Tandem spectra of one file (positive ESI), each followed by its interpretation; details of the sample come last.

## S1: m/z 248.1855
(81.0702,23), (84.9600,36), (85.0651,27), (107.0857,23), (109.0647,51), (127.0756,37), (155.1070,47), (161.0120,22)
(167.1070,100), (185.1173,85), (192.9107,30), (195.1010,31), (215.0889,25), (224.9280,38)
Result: Likely formula C12H22O4 ([M+NH4]+, ion C12H26NO4+). (p = 0.87). tR 0.6 min.
Annotated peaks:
- 185.1173 = C10H17O3+ (C2H9NO lost)
- 167.1070 = C10H15O2+ (C2H11NO2 lost)
- 155.1070 = C9H15O2+ (C3H11NO2 lost)
- 127.0756 = C7H11O2+
- 109.0647 = C7H9O+
- 107.0857 = C8H11+
- 85.0651 = C5H9O+
- 81.0702 = C6H9+

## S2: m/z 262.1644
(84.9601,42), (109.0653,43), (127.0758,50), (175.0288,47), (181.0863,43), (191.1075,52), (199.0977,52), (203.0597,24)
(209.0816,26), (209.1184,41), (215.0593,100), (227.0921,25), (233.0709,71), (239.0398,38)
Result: Likely formula C12H20O5 ([M+NH4]+, ion C12H24NO5+). (p = 0.71). tR 0.6 min.
Annotated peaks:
- 209.1184 = C12H17O3+ (2 H2O + NH3 lost)
- 199.0977 = C10H15O4+ (C2H9NO lost)
- 191.1075 = C12H15O2+ (H9NO3 lost)
- 181.0863 = C10H13O3+ (C2H11NO2 lost)
- 127.0758 = C7H11O2+
- 109.0653 = C7H9O+

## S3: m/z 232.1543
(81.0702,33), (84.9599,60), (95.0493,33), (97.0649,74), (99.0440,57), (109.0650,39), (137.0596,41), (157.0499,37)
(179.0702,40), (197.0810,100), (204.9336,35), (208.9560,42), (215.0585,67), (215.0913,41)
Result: Tentative composition C11H22NO4+. tR 0.6 min.

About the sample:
Species: Homo sapiens
Mass spectrometer: Q Exactive
Study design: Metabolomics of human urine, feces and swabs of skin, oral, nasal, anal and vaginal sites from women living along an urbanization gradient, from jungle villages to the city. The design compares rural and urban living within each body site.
Clinical group: healthy
Method: C18 positive ESI, Q Exactive
Extract: ethanol-water (9:1)
Material: arm skin
Project: Amerindians UrbanizationGradient
